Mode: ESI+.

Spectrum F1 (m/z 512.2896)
70.0648 100 C4H8N+
72.0798 10 C4H10N+
86.0962 23 C5H12N+
110.0709 8 C5H8N3+
116.0711 12 C5H10NO2+
120.0803 16
137.0701 9 C7H9N2O+
169.1340 14 C9H17N2O+
183.1490 21
197.1277 12 C10H17N2O2+
199.1094 11 C12H13N3+•
211.1441 16 C11H19N2O2+
217.1343 11 C13H17N2O+
227.1027 10 C10H15N2O4+
229.1540 41 C11H21N2O3+
244.1288 26 C10H18N3O4+
245.1289 16 C14H17N2O2+
256.1453 24
272.1601 14 C12H22N3O4+
284.1392 36 C16H18N3O2+
344.1819 15 C18H24N4O3+•
512.2872 40 precursor
ID: Likely formula C27H37N5O5 ([M+H]+, ion C27H38N5O5+). Confidence 0.82. RT 5.0 min.

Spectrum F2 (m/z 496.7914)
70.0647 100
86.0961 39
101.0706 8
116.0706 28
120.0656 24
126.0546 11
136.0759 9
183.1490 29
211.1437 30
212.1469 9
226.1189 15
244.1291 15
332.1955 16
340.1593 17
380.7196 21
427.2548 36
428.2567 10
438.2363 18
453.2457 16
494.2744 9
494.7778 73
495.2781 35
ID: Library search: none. Formula: undetermined. Fragments with one fitting formula: 136.0759 C8H10NO+, 116.0706 C5H10NO2+, 101.0706 C4H9N2O+, 86.0961 C5H12N+, 70.0647 C4H8N+. RT 5.3 min.

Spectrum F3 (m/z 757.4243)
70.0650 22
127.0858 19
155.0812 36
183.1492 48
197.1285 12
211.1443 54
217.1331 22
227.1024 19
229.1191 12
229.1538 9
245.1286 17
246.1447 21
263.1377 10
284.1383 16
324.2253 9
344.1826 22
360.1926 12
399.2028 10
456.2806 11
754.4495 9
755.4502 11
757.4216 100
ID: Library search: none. Formula: undetermined. Fragments with one fitting formula: 70.0650 C4H8N+. RT 5.8 min.

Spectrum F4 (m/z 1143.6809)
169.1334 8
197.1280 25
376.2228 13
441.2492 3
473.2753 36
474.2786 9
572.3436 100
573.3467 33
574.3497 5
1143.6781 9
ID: The ion is C60H91N10O12+. Some main peaks are unassigned, so the spectrum may be mixed. RT 5.9 min.

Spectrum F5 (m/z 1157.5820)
212.1021 8 C9H14N3O3+
229.1543 22 C11H21N2O3+
230.1574 3
343.1990 2
403.1975 2
419.1924 3
440.2498 37
441.2518 9
516.2096 2
534.2197 5
553.3333 3
587.2449 3
605.2561 10
606.2608 3
647.3030 3
690.3448 7
691.3455 2
700.3286 4
718.3404 22
719.3434 8
929.4337 3
1157.5815 100 precursor
ID: Best ion formula, uncertain: C53H81N12O17+. Confidence 0.51. RT 6.2 min.

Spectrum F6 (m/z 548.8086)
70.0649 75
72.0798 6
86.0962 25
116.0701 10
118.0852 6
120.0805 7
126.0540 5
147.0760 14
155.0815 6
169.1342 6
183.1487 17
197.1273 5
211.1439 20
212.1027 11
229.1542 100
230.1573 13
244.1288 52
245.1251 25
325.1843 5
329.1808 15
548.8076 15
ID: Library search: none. Formula: undetermined. Fragments with one fitting formula: 169.1342 C9H17N2O+, 147.0760 C5H11N2O3+, 118.0852 C5H12NO2+, 116.0701 C5H10NO2+, 86.0962 C5H12N+, 72.0798 C4H10N+, 70.0649 C4H8N+. RT 6.7 min.

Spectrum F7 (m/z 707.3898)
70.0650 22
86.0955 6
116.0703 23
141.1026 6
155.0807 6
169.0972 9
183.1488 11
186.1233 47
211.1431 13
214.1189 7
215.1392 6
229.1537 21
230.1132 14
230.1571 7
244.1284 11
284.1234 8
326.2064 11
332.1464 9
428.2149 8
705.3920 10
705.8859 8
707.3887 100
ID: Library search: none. Formula: undetermined. Fragments with one fitting formula: 141.1026 C7H13N2O+, 116.0703 C5H10NO2+, 86.0955 C5H12N+, 70.0650 C4H8N+. RT 6.8 min.

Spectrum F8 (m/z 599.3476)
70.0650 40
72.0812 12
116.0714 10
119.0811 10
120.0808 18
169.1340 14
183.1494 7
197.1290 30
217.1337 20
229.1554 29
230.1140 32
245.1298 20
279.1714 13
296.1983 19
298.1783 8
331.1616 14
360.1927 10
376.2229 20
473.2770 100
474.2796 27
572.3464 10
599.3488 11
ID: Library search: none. Formula: undetermined. Fragments with one fitting formula: 169.1340 C9H17N2O+, 119.0811 C4H11N2O2+, 116.0714 C5H10NO2+, 72.0812 C4H10N+, 70.0650 C4H8N+. RT 7.2 min.

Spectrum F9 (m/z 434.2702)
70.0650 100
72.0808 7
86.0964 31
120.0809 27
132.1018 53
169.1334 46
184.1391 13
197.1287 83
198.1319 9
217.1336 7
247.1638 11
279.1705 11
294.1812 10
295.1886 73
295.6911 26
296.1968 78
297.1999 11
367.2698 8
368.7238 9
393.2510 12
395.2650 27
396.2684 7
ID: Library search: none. Formula: undetermined. Fragments with one fitting formula: 86.0964 C5H12N+, 72.0808 C4H10N+, 70.0650 C4H8N+. RT 7.3 min.

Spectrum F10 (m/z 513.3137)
70.0646 11 C4H8N+
120.0803 5
266.1720 67 C13H25NNaO3+
267.1744 20
268.1508 100 C12H23NNaO4+
269.1543 13
ID: Best ion formula, uncertain: C24H46N2NaO8+. Another ion of the same compound would help confirm this. Confidence 0.87. RT 7.7 min.

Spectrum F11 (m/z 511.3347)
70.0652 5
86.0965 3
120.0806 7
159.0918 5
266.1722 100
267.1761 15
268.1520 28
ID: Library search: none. Formula: undetermined. Fragments with one fitting formula: 70.0652 C4H8N+. RT 7.7 min.

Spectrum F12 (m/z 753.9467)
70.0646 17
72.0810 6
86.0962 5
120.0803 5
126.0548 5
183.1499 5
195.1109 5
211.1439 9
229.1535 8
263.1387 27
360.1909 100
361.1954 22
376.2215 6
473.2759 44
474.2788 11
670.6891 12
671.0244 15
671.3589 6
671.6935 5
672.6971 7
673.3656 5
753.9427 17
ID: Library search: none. Formula: undetermined. Fragments with one fitting formula: 86.0962 C5H12N+, 72.0810 C4H10N+, 70.0646 C4H8N+. RT 7.7 min.

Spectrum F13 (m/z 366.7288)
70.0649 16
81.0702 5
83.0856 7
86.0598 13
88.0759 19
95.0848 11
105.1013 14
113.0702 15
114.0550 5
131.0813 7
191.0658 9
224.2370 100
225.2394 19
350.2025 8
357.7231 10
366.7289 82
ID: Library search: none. Formula: undetermined. Fragments with one fitting formula: 114.0550 C5H8NO2+, 113.0702 C5H9N2O+, 105.1013 C4H13N2O+, 95.0848 C7H11+, 88.0759 C4H10NO+, 86.0598 C4H8NO+, 83.0856 C6H11+, 81.0702 C6H9+, 70.0649 C4H8N+. RT 7.9 min.

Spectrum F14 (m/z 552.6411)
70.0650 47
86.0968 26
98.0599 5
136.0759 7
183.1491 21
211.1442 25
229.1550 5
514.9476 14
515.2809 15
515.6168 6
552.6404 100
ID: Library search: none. Formula: undetermined. Fragments with one fitting formula: 136.0759 C8H10NO+, 86.0968 C5H12N+, 70.0650 C4H8N+. RT 8.2 min.

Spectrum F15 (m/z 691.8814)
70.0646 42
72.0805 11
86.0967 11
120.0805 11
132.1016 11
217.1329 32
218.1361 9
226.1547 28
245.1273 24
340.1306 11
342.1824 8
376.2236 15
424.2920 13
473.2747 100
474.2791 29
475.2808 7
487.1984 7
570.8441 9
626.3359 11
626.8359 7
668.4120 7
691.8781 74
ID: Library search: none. Formula: undetermined. Fragments with one fitting formula: 86.0967 C5H12N+, 72.0805 C4H10N+, 70.0646 C4H8N+. RT 8.3 min.

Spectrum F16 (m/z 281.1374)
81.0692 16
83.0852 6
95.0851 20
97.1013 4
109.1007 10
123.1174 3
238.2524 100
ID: Best ion formula, uncertain: C15H21O5+. The call may need more than this one scan. Some main peaks are unassigned, so the spectrum may be mixed. RT 10.7 min.

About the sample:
Species: Burkholderia
MS platform: impact
Sample metadata: medium: LB; time: 48 h; strain: Burkholderia thailandensis E264; extract: solid-phase extraction
Study: Burkholderia trimethoprim LB
